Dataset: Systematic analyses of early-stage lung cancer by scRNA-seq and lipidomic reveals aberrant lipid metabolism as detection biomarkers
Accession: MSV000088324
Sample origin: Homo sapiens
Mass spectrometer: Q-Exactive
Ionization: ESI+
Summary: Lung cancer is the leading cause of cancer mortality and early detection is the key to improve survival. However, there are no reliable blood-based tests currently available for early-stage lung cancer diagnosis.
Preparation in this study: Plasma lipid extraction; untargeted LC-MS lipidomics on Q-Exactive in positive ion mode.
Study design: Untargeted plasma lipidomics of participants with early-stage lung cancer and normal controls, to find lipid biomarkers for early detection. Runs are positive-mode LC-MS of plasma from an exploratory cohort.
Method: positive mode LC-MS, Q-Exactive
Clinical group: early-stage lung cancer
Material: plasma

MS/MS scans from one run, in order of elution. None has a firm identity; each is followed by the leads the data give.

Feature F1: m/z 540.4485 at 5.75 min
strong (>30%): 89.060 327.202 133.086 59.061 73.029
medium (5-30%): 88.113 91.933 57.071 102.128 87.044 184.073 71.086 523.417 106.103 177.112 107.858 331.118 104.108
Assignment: Tentative composition C28H62NO8+.
Peaks: m/z 57.071 C4H9+; m/z 71.086 C5H11+; m/z 73.029 C3H5O2+; m/z 87.044 C4H7O2+; m/z 327.202 C14H31O8+

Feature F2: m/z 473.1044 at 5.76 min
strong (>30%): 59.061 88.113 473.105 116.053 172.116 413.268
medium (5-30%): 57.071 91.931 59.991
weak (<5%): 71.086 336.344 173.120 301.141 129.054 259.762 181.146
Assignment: Small ions: 88.113 C5H14N+, 59.061 C2H7N2+, 57.071 C4H9+.

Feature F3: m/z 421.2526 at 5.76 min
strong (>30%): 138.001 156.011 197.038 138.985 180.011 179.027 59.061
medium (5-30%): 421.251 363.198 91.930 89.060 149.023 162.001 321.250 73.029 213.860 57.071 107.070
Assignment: Small ions: 107.070 C4H11O3+, 89.060 C4H9O2+, 73.029 C3H5O2+, 59.061 C2H7N2+, 57.071 C4H9+. Ranked ion formulas (unconfirmed): C23H37N2O3S+, score 0.12.

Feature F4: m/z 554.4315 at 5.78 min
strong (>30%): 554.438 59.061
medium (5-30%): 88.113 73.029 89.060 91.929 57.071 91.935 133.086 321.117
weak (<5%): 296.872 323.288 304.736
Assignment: Small ions: 89.060 C4H9O2+, 88.113 C5H14N+, 73.029 C3H5O2+, 59.061 C2H7N2+, 57.071 C4H9+. Commonly read as 89.060 (polyethylene glycol unit), though other structures fit. Ranked ion formulas (unconfirmed): C34H56N3O3+, score 0.12.

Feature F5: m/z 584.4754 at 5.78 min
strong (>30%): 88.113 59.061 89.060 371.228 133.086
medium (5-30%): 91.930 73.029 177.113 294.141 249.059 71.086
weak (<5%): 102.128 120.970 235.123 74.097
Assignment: Small ions: 89.060 C4H9O2+, 88.113 C5H14N+, 73.029 C3H5O2+, 71.086 C5H11+, 59.061 C2H7N2+. Commonly read as 89.060 (polyethylene glycol unit), though other structures fit.

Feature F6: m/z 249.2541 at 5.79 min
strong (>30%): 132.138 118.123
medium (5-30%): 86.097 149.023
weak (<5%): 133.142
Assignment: Small ions: 132.138 C7H18NO+, 118.123 C6H16NO+.

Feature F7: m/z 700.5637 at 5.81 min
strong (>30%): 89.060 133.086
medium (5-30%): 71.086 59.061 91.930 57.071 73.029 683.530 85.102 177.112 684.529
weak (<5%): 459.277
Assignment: Tentatively CCCCCCCCCCCCCCCCOCCOCCOCCOCCOCCOCCOCCOCCOCCOCCO or a related isomer (C36H74O11, [M+NH4]+). Class: Organooxygen compounds.
Peaks: m/z 57.071 C4H9+; m/z 71.086 C5H11+; m/z 73.029 C3H5O2+; m/z 85.102 C6H13+; m/z 89.060 C4H9O2+; m/z 133.086 C6H13O3+; m/z 177.112 C8H17O4+; m/z 683.530 C36H75O11+ (NH3 lost); m/z 684.529 C35H74NO11+ (CH4 lost)
Structure candidates for C36H74O11 [M+NH4]+, most likely first: CCCCCCCCCCCCCCCCOCCOCCOCCOCCOCCOCCOCCOCCOCCOCCO (54%); other (46%)

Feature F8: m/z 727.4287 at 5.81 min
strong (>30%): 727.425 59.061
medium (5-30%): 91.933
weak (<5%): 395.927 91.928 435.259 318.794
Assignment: The ion is C36H64NaO13+. Another ion of the same compound would help confirm this.

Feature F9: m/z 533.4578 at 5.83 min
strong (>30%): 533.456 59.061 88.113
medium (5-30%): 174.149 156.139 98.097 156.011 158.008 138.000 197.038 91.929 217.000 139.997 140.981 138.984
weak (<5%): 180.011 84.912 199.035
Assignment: The ion is C32H62NaO4+. Another ion of the same compound would help confirm this. Much of the strong signal is not assigned to this ion.

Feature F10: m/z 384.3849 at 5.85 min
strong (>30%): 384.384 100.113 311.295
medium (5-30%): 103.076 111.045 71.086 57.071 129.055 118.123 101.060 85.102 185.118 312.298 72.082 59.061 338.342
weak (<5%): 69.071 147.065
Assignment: Tentative composition C24H50NO2+.
Peaks: m/z 57.071 C4H9+; m/z 69.071 C5H9+; m/z 71.086 C5H11+; m/z 72.082 C4H10N+; m/z 85.102 C6H13+; m/z 100.113 C6H14N+; m/z 101.060 C5H9O2+; m/z 103.076 C5H11O2+; m/z 118.123 C6H16NO+; m/z 311.295 C20H39O2+ (C4H11N lost); m/z 338.342 C22H44NO+ (C2H6O lost); m/z 384.384 C24H50NO2+ precursor

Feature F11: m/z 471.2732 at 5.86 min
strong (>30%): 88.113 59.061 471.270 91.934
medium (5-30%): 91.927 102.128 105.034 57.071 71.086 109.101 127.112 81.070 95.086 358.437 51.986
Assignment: The ion is C26H40NaO6+. A better scan would help confirm this. Much of the strong signal is not assigned to this ion.

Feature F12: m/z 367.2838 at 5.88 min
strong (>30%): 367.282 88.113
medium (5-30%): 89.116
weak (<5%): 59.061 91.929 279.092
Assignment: Small ions: 88.113 C5H14N+, 59.061 C2H7N2+.

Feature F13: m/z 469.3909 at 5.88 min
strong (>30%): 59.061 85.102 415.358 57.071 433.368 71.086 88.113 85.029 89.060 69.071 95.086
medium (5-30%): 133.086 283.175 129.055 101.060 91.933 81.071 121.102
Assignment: Tentative composition C28H53O5+. A better scan would help confirm this.
Peaks: m/z 57.071 C4H9+; m/z 69.071 C5H9+; m/z 71.086 C5H11+; m/z 81.071 C6H9+; m/z 85.029 C4H5O2+; m/z 85.102 C6H13+; m/z 95.086 C7H11+; m/z 101.060 C5H9O2+; m/z 121.102 C9H13+; m/z 129.055 C6H9O3+; m/z 415.358 C28H47O2+ (3 H2O lost); m/z 433.368 C28H49O3+ (2 H2O lost)

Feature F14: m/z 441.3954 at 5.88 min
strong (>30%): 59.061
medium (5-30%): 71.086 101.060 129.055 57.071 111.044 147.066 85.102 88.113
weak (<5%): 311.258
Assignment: C27H53O4+; most likely C27H52O4 as [M+H]+. No structure assigned. Class: Fatty Acyls.
Peaks: m/z 57.071 C4H9+; m/z 71.086 C5H11+; m/z 85.102 C6H13+; m/z 101.060 C5H9O2+; m/z 111.044 C6H7O2+; m/z 129.055 C6H9O3+; m/z 147.066 C6H11O4+; m/z 311.258 C19H35O3+
Structure candidates for C27H52O4 [M+H]+, most likely first: CCCCCCCCCCCCCOC(=O)CCCCC(=O)OCCCCCCCC (in silico) (14%); other (86%)

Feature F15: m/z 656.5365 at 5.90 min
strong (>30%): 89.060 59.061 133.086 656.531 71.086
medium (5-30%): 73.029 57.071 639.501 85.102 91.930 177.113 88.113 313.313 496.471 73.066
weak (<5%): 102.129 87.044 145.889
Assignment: Tentative composition C34H74NO10+. A better scan would help confirm this.
Peaks: m/z 57.071 C4H9+; m/z 71.086 C5H11+; m/z 73.029 C3H5O2+; m/z 73.066 C4H9O+; m/z 85.102 C6H13+; m/z 87.044 C4H7O2+; m/z 313.313 C20H41O2+; m/z 496.471 C31H62NO3+; m/z 656.531 C34H74NO10+ precursor
Structure candidates for C34H70O10 [M+NH4]+, most likely first: CCCCCCCCCCCCCCCCOCCOCCOCCOCCOCCOCCOCCOCCOCCO (44%); other (56%)
